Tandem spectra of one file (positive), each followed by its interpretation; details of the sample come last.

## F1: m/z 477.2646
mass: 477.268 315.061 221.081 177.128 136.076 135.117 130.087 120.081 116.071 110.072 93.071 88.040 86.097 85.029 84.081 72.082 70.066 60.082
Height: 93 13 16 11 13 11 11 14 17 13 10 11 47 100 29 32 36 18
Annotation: Fragments with one fitting formula: 136.076 C8H10NO+, 135.117 C10H15+, 130.087 C6H12NO2+, 120.081 C8H10N+, 116.071 C5H10NO2+, 110.072 C5H8N3+, 93.071 C7H9+, 88.040 C3H6NO2+, 86.097 C5H12N+, 85.029 C4H5O2+, 84.081 C5H10N+, 72.082 C4H10N+, 70.066 C4H8N+, 60.082 C3H10N+. No formula scored well. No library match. Elutes at 2.5 min.

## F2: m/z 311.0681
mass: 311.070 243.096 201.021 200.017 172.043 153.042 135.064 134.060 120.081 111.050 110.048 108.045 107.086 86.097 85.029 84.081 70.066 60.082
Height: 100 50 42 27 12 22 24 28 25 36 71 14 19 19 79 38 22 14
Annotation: Fragments with one fitting formula: 120.081 C8H10N+, 108.045 C6H6NO+, 107.086 C8H11+, 86.097 C5H12N+, 85.029 C4H5O2+, 84.081 C5H10N+, 70.066 C4H8N+. No formula scored well. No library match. Elutes at 2.5 min.

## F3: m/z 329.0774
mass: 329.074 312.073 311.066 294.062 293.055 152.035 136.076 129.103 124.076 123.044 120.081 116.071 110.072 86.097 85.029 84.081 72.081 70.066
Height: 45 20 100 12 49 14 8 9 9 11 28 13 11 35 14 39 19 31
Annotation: The ion is C16H13N2O6+. Another ion of the same compound would help confirm this. Elutes at 2.5 min.

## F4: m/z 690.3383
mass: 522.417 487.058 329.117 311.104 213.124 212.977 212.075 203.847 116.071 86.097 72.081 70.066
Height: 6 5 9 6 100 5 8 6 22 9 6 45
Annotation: Ion C30H52N5O11S+, likely [M+H]+ of C30H51N5O11S; structure open. Elutes at 2.5 min.
Candidates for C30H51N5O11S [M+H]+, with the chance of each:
  CSCCC(NCC(=O)C(O)C(O)C(O)CO)C(=O)NC(C)C(=O)NC(CC(C)C)C(=O)N1CCCC1C(=O)N1CCCC1C(=O)O (in silico): 20%
  something else: 80%
Fragment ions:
  70.066 C4H8N+
  72.081 C4H10N+
  86.097 C5H12N+
  116.071 C5H10NO2+
  212.075 C10H14NO2S+
  213.124 C10H17N2O3+

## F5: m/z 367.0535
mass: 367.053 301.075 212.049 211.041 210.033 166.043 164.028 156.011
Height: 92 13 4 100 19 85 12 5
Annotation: Formula candidates: C14H15N4O4S2+ (100% of fragment height). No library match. Elutes at 2.5 min.

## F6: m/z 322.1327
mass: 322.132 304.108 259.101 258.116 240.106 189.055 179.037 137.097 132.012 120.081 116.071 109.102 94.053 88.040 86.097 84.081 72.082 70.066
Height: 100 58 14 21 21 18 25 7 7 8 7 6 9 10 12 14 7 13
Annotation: Mass differences fit CH2O2 + H2O to 258.116. Fragments with one fitting formula: 120.081 C8H10N+, 116.071 C5H10NO2+, 109.102 C8H13+, 86.097 C5H12N+, 84.081 C5H10N+, 72.082 C4H10N+, 70.066 C4H8N+. No formula scored well. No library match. Elutes at 2.5 min.

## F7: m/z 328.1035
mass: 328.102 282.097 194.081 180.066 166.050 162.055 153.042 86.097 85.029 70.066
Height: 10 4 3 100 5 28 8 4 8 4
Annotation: Ion formula probably C14H18NO8+. The call may need more than this one scan. Elutes at 2.5 min.
Fragment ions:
  70.066 C4H8N+
  85.029 C4H5O2+
  162.055 C9H8NO2+
  166.050 C8H8NO3+
  180.066 C9H10NO3+
  282.097 C13H16NO6+ (CH2O2 lost)
  328.102 precursor

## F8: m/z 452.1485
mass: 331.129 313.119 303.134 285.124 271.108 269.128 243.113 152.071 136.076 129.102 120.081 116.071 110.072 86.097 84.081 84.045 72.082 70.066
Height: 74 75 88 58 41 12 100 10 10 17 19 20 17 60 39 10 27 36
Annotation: Ion formula probably C20H26N3O7S+. Elutes at 2.5 min.
Candidates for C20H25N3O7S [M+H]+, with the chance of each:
  CC1=C(C(=O)O)C(c2cccc([N+](=O)[O-])c2)C(C(=O)CS(=O)(=O)NC(C)C)=C(C)N1C: 15%
  something else: 85%
Fragment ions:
  70.066 C4H8N+
  72.082 C4H10N+
  84.045 C4H6NO+
  84.081 C5H10N+
  86.097 C5H12N+
  110.072 C5H8N3+
  116.071 C5H10NO2+
  120.081 C8H10N+
  129.102 C6H13N2O+
  136.076 C8H10NO+
  152.071 C8H10NO2+
  243.113 C14H15N2O2+
  271.108 C15H15N2O3+
  285.124 C16H17N2O3+
  303.134 C16H19N2O4+
  313.119 C17H17N2O4+
  331.129 C17H19N2O5+

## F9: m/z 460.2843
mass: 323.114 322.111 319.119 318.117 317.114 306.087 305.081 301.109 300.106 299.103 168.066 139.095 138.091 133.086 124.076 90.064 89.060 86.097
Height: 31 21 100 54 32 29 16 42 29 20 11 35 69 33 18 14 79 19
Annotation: Fragments with one fitting formula: 138.091 C8H12NO+, 133.086 C6H13O3+, 124.076 C7H10NO+, 89.060 C4H9O2+, 86.097 C5H12N+. No formula scored well. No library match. Elutes at 2.6 min.

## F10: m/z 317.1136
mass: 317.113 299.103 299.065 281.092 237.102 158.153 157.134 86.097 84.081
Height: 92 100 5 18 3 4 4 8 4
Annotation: The ion is C16H17N2O5+. A better scan would help confirm this. Elutes at 2.6 min.
Fragment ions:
  281.092 C16H13N2O3+ (2 H2O lost)
  299.103 C16H15N2O4+ (H2O lost)
  317.113 precursor

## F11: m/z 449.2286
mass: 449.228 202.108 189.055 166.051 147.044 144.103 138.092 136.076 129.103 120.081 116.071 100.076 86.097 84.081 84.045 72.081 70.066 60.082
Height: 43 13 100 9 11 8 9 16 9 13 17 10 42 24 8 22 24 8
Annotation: Fragments with one fitting formula: 144.103 C7H14NO2+, 138.092 C8H12NO+, 136.076 C8H10NO+, 129.103 C6H13N2O+, 120.081 C8H10N+, 116.071 C5H10NO2+, 100.076 C5H10NO+, 86.097 C5H12N+, 84.081 C5H10N+, 84.045 C4H6NO+, 72.081 C4H10N+. Formula candidates: C23H33N2O7+ (90% of fragment height). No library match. Elutes at 2.6 min.

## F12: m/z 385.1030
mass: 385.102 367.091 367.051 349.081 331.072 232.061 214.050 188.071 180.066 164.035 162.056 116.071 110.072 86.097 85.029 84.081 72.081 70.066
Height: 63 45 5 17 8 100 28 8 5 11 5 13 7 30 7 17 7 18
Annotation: Ion formula probably C19H17N2O7+. Class: Benzene and substituted derivatives. Elutes at 2.6 min.
Fragment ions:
  70.066 C4H8N+
  84.081 C5H10N+
  85.029 C4H5O2+
  116.071 C5H10NO2+
  162.056 C9H8NO2+
  164.035 C8H6NO3+
  180.066 C9H10NO3+
  188.071 C11H10NO2+
  214.050 C12H8NO3+
  232.061 C12H10NO4+
  331.072 C19H11N2O4+ (3 H2O lost)
  385.102 precursor

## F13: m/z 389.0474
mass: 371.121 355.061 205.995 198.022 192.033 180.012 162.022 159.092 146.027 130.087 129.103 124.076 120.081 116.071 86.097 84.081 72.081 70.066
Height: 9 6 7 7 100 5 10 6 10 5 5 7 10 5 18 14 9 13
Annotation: Formula candidates: C14H17N2O7S2+ (95% of fragment height). The first would be C14H16N2O7S2 as [M+H]+. Assuming C14H17N2O7S2+: fragments: 355.061 C14H15N2O7S+, 205.995 C6H8NO3S2+, 198.022 C8H8NO3S+, 192.033 C6H10NO4S+, 180.012 C8H6NO2S+, 162.022 C5H8NO3S+, 159.092 C10H11N2+, 146.027 C5H8NO2S+, 130.087 C6H12NO2+, 129.103 C6H13N2O+, 124.076 C7H10NO+, 120.081 C8H10N+, 116.071 C5H10NO2+, 86.097 C5H12N+, 84.081 C5H10N+, 72.081 C4H10N+, 70.066 C4H8N+. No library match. Elutes at 2.6 min.

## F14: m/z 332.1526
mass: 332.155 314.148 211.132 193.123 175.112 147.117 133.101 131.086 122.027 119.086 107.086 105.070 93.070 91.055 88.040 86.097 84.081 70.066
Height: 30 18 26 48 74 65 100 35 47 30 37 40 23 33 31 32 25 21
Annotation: Ion C15H26NO5S+, likely [M+H]+ of C15H25NO5S; structure open. Elutes at 2.6 min.
Fragment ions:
  70.066 C4H8N+
  84.081 C5H10N+
  86.097 C5H12N+
  88.040 C3H6NO2+
  91.055 C7H7+
  93.070 C7H9+
  105.070 C8H9+
  107.086 C8H11+
  119.086 C9H11+
  122.027 C3H8NO2S+
  131.086 C10H11+
  133.101 C10H13+
  147.117 C11H15+
  175.112 C12H15O+
  193.123 C12H17O2+
  211.132 C12H19O3+
  332.155 precursor

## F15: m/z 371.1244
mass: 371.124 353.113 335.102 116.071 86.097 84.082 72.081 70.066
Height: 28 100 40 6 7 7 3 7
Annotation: Mass differences fit H2O to 353.113. Formula candidates: C19H19N2O6+ (92% of fragment height). The first would be C19H18N2O6 as [M+H]+. Assuming C19H19N2O6+: peaks explained: 353.113 C19H17N2O5+, 335.102 C19H15N2O4+, 116.071 C5H10NO2+, 86.097 C5H12N+, 84.082 C5H10N+, 70.066 C4H8N+. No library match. Elutes at 2.7 min.

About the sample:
Species: Homo sapiens
Mass spectrometer: Q Exactive
This injection: treatment: anti-inflammatory diet; method: C18 reverse phase, ESI positive, Q Exactive; extract: methanol-water (1:1); material: feces; clinical group: rheumatoid arthritis; time: visit T3
Project: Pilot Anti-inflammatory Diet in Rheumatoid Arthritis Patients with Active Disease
Tags: rheumatoid arthritis, diet
